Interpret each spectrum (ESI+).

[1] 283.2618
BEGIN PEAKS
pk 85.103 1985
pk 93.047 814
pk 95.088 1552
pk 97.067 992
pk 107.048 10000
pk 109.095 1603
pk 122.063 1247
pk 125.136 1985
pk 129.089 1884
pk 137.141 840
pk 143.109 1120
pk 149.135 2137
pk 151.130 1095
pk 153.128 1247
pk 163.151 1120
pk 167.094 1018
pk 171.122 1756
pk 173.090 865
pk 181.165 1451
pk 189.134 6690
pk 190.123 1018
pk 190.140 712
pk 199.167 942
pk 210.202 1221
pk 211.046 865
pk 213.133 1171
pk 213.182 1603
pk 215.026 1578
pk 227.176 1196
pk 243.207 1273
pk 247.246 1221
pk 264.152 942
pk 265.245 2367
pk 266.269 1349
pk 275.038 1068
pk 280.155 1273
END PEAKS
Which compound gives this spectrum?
Tentative composition C18H35O2+. Some main peaks are unassigned, so the spectrum may be mixed. Elutes at 4.3 min.

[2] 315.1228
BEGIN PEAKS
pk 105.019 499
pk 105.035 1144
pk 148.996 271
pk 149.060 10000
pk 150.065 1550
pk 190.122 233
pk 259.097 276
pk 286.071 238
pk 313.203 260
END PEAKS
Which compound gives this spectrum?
Likely Diethylene glycol dibenzoate, O=C(OCCOCCOC(=O)c1ccccc1)c1ccccc1 (C18H18O5, [M+H]+). Confidence 0.84. Elutes at 4.2 min.
Possible structures for C18H18O5 [M+H]+ (probability): Diethylene glycol dibenzoate, O=C(OCCOCCOC(=O)c1ccccc1)c1ccccc1 (0.84); other (0.16)
Peak formulas, by exact mass: 105.019: C3H5O4+; 105.035: C7H5O+ benzoyl; 149.060: C9H9O2+

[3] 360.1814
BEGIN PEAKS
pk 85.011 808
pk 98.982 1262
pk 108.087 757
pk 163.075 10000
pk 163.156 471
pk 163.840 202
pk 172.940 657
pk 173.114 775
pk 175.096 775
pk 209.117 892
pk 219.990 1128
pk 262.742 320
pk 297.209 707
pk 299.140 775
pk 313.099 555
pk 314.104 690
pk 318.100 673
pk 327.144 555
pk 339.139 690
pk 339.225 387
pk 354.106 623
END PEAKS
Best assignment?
Likely Di(propylene glycol) dibenzoate, CC(COCC(C)OC(=O)c1ccccc1)OC(=O)c1ccccc1 or a close isomer (C20H22O5, [M+NH4]+). A better scan would help confirm this. Confidence 0.79. Elutes at 4.4 min.
Possible structures for C20H22O5 [M+NH4]+ (probability): Di(propylene glycol) dibenzoate, CC(COCC(C)OC(=O)c1ccccc1)OC(=O)c1ccccc1 (0.46); 2-(2-benzoyloxypropoxy)propyl benzoate, CC(COC(=O)c1ccccc1)OCC(C)OC(=O)c1ccccc1 (0.19); 2-(1-benzoyloxypropan-2-yloxy)propyl benzoate, CC(COC(=O)c1ccccc1)OC(C)COC(=O)c1ccccc1 (0.09); 3-(3-benzoyloxypropoxy)propyl benzoate, O=C(OCCCOCCCOC(=O)c1ccccc1)c1ccccc1 (0.08); other (0.18)
Peak formulas, by exact mass: 163.075: C10H11O2+; 175.096: C8H15O4+; 209.117: C12H17O3+

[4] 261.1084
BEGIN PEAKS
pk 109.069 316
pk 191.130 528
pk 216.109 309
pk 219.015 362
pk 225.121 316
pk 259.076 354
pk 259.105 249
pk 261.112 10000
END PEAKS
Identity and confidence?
Tentative composition C13H18NaO4+. A better scan would help confirm this. Elutes at 4.2 min.

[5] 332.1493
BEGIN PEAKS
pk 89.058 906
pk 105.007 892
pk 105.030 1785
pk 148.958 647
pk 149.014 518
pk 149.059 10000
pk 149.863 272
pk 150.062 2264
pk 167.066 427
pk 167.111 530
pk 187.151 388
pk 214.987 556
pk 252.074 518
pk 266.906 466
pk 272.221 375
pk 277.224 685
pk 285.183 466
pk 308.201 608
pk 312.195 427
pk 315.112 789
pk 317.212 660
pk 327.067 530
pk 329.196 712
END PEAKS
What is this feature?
Tentative composition C18H22NO5+. A better scan would help confirm this. Confidence 0.88. Elutes at 4.5 min.
Peak formulas, by exact mass: 149.059: C9H9O2+

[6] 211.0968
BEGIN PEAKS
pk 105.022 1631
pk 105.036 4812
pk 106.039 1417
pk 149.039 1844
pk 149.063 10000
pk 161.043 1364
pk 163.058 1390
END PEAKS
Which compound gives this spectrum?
Composition C11H15O4+; not identified further. A better scan would help confirm this. Some main peaks are unassigned, so the spectrum may be mixed. Elutes at 4.2 min.

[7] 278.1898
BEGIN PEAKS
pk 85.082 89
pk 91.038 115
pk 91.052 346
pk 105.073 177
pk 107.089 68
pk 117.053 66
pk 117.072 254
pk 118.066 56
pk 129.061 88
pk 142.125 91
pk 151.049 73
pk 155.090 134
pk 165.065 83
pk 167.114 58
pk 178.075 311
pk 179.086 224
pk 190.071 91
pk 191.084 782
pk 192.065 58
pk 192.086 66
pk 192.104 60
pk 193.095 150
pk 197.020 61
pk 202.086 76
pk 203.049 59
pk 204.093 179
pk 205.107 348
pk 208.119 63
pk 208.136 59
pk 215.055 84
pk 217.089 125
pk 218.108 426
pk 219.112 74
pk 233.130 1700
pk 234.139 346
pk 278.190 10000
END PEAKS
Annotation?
Composition C20H24N+; not identified further. A better scan would help confirm this. Confidence 0.98. Elutes at 4.1 min.
Peak formulas, by exact mass: 179.086: C14H11+ (loss of C6H13N); 191.084: C15H11+ (loss of C5H13N); 233.130: C18H17+ (loss of C2H7N); 278.190: precursor

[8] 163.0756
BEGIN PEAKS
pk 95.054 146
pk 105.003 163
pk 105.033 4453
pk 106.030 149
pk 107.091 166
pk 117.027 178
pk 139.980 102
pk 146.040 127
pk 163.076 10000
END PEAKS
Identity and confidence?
Ion C10H11O2+, likely [M+H]+ of C10H10O2; structure open. A better scan would help confirm this. Confidence 0.79. Elutes at 4.1 min.
Possible structures for C10H10O2 [M+H]+ (probability): Allyl benzoate, C=CCOC(=O)c1ccccc1 (0.31); 1-(7-methoxycyclohepta-1,3,4,6-tetraen-1-yl)ethanone, COC1=CC=C=CC=C1C(C)=O (0.12); Benzoylacetone, CC(=O)CC(=O)c1ccccc1 (0.08); other (0.49)
Peak formulas, by exact mass: 105.033: C7H5O+ (loss of C3H6O); 163.076: precursor

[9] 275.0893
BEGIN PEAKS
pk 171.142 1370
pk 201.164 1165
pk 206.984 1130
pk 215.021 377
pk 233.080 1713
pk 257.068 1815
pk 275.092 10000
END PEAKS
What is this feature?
Composition C13H16NaO5+; not identified further. This ion alone may not settle the call. Elutes at 4.2 min.

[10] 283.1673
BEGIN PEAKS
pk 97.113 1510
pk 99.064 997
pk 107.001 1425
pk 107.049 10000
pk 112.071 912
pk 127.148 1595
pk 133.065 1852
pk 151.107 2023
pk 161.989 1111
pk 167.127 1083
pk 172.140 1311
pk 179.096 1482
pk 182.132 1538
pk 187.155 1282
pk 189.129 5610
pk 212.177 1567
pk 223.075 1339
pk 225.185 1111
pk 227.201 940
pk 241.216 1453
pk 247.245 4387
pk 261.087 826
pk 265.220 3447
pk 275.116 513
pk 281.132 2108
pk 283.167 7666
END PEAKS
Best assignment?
Composition C19H23O2+; not identified further. A better scan would help confirm this. Elutes at 4.4 min.

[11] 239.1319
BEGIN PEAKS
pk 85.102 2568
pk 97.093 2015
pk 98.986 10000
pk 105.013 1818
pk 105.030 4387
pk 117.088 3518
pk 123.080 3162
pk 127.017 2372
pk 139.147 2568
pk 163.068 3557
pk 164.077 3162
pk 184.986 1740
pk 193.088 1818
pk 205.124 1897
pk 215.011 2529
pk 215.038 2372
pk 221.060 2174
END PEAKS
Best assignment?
Small ions: 85.102 C6H13+. Formula: undetermined. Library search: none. Elutes at 4.6 min.

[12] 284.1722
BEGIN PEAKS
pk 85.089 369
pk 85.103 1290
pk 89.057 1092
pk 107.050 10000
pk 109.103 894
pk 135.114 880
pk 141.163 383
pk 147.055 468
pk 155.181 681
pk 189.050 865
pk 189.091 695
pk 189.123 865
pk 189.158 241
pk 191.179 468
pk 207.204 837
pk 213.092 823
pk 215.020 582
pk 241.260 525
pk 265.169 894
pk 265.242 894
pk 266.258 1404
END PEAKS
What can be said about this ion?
Tentative composition C19H23O2+. What was isolated is the M+1 isotope of that ion. Confidence 0.58. Elutes at 4.4 min.

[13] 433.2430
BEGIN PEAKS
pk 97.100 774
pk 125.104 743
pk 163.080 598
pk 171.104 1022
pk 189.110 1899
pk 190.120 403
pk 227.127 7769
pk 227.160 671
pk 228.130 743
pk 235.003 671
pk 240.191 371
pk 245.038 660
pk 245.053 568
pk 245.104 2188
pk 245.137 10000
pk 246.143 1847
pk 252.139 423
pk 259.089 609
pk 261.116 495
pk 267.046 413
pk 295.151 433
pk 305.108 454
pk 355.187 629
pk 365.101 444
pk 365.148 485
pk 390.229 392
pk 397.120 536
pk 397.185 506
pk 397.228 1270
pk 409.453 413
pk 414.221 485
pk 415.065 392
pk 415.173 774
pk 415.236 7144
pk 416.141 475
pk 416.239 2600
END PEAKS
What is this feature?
Tentative composition C21H37O9+. Elutes at 4.3 min.
Peak formulas, by exact mass: 97.100: C7H13+; 227.127: C12H19O4+; 245.104: C11H17O6+; 245.137: C12H21O5+; 415.236: C21H35O8+ (loss of H2O)

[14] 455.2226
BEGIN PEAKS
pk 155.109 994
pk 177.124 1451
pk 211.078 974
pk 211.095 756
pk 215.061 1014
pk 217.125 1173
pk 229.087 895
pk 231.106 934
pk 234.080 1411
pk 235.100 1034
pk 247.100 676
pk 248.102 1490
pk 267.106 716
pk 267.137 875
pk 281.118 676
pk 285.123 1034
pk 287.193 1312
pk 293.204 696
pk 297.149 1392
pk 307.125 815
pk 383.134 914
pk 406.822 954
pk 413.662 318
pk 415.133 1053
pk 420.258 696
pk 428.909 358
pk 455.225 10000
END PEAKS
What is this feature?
Tentative composition C21H36NaO9+. This ion alone may not settle the call. Elutes at 4.3 min.

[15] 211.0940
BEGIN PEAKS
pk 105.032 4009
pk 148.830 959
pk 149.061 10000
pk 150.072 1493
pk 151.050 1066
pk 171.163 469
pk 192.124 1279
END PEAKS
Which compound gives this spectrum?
Likely 2-(2-Hydroxyethoxy)ethyl benzoate, O=C(OCCOCCO)c1ccccc1 (C11H14O4, [M+H]+). Class: Benzene and substituted derivatives. A better scan would help confirm this. Confidence 0.72. Elutes at 4.3 min.
Possible structures for C11H14O4 [M+H]+ (probability): 2-(2-Hydroxyethoxy)ethyl benzoate, O=C(OCCOCCO)c1ccccc1 (0.72); other (0.28)
Peak formulas, by exact mass: 149.061: C9H9O2+ (loss of C2H6O2)

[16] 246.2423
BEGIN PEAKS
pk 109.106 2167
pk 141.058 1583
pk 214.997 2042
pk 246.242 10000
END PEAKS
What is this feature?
Tentative composition C14H32NO2+. A better scan would help confirm this. Elutes at 4.0 min.

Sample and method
Species: Homo sapiens
MS platform: maXis
Material: skin swab
Method: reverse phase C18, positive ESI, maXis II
Extract: 80% methanol
Treatment: decomposition of donor body outdoors
Clinical group: deceased
Dataset: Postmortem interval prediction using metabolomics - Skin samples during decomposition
